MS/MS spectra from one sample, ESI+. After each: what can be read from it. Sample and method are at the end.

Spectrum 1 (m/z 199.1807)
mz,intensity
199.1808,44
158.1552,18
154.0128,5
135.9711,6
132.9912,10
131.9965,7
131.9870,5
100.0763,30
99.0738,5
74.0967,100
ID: Ion C11H23N2O+, likely [M+H]+ of C11H22N2O; structure open. (p = 0.82). Elutes at 385 s.
Structure candidates for C11H22N2O [M+H]+, most likely first: 3-cyclohexyl-1,1-diethylurea, CCN(CC)C(=O)NC1CCCCC1, p=0.36 | not listed, p=0.64
Peak formulas, by exact mass: 199.1808 precursor | 158.1552 C9H20NO+ loss of C2H3N | 100.0763 C5H10NO+ loss of C6H13N | 74.0967 C4H12N+

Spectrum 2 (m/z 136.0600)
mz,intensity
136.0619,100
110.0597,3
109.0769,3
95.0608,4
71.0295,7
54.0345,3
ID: Ion formula probably C4H10NO4+. A better scan would help confirm this. Elutes at 384 s.

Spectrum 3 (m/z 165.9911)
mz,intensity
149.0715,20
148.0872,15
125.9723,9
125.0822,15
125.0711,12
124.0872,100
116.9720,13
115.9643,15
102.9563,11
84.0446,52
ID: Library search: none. No confident formula. Elutes at 382 s.

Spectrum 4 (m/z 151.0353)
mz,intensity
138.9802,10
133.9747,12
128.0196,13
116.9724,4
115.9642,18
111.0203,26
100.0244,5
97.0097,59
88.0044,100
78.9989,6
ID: Probably not a sample metabolite as such: magnesium adduct ion, MgC5H7N2O2+. A better scan would help confirm this. (p = 0.80). Elutes at 390 s.

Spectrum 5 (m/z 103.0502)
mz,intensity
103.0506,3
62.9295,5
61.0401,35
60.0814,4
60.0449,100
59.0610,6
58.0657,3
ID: Likely Acetylurea, CC(=O)NC(N)=O (C3H6N2O2, [M+H]+). (p = 0.80). Elutes at 383 s.
Structure candidates for C3H6N2O2 [M+H]+, most likely first: Acetylurea, CC(=O)NC(N)=O, p=0.80 | not listed, p=0.20
Peak formulas, by exact mass: 103.0506 precursor | 60.0449 C2H6NO+ loss of HNCO | 59.0610 C2H7N2+ loss of CO2

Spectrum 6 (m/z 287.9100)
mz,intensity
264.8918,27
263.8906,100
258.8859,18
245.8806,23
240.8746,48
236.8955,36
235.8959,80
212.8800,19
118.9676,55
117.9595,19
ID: Likely inorganic or metal-containing ion. (p = 0.80). Elutes at 379 s.

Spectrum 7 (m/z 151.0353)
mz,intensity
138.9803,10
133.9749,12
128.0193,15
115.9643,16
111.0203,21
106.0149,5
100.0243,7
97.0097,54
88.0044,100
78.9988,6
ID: Probably not a sample metabolite as such: magnesium adduct ion, MgC5H7N2O2+. A better scan would help confirm this. (p = 0.80). Elutes at 379 s.

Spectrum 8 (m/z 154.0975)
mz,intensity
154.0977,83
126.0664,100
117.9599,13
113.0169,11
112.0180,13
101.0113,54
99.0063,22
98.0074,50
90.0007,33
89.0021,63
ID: Ion C7H12N3O+, likely [M+H]+ of C7H11N3O; structure open. Much of the strong signal is not assigned to this ion. Elutes at 391 s.

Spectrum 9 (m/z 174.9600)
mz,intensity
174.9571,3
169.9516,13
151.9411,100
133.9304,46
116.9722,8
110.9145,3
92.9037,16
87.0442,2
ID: Likely inorganic or metal-containing ion. (p = 0.80). Elutes at 380 s.

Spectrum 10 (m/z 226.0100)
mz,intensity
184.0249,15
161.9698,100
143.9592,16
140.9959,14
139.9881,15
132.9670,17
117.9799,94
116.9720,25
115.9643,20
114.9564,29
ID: Likely inorganic or metal-containing ion. (p = 0.80). Elutes at 388 s.

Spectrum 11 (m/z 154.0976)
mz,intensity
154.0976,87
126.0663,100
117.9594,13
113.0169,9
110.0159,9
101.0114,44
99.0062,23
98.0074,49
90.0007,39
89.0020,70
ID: Ion C7H12N3O+, likely [M+H]+ of C7H11N3O; structure open. Much of the strong signal is not assigned to this ion. Elutes at 380 s.

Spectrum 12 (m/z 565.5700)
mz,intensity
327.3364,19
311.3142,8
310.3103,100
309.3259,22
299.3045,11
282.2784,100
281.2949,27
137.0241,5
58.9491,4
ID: [M+H]+ of C36H72N2O2; probably N-[2-(hexadecanoylamino)ethyl]octadecanamide, CCCCCCCCCCCCCCCCCC(=O)NCCNC(=O)CCCCCCCCCCCCCCC or a near isomer. Class: Fatty Acyls. (p = 0.73). Elutes at 388 s.
Structure candidates for C36H72N2O2 [M+H]+, most likely first: N-[2-(hexadecanoylamino)ethyl]octadecanamide, CCCCCCCCCCCCCCCCCC(=O)NCCNC(=O)CCCCCCCCCCCCCCC, p=0.73 | not listed, p=0.27
Peak formulas, by exact mass: 327.3364 C20H43N2O+ | 310.3103 C20H40NO+ | 309.3259 C20H41N2+ | 299.3045 C18H39N2O+ | 282.2784 C18H36NO+ | 281.2949 C18H37N2+

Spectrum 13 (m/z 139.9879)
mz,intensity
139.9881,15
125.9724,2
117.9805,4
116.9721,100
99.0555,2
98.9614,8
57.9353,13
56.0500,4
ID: Likely inorganic or metal-containing ion. A better scan would help confirm this. (p = 0.78). Elutes at 389 s.

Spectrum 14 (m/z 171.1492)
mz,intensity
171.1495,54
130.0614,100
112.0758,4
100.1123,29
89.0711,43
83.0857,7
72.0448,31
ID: Ion C9H19N2O+, likely [M+H]+ of C9H18N2O; structure open. (p = 0.92). Elutes at 381 s.
Peak formulas, by exact mass: 171.1495 precursor | 100.1123 C6H14N+ loss of C3H5NO | 89.0711 C3H9N2O+ loss of C6H10 | 83.0857 C6H11+ loss of C3H8N2O | 72.0448 C3H6NO+ loss of C6H13N

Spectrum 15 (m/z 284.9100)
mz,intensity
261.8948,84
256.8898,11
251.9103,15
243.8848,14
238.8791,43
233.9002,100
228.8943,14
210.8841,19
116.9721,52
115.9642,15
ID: Likely inorganic or metal-containing ion. (p = 0.80). Elutes at 393 s.

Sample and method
Source given for the study: environmental samples
MS platform: Q Exactive
Preparation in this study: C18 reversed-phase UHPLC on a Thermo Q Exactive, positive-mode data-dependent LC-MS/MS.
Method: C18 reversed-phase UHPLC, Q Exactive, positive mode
Data set: EMP 500 Metabolomics
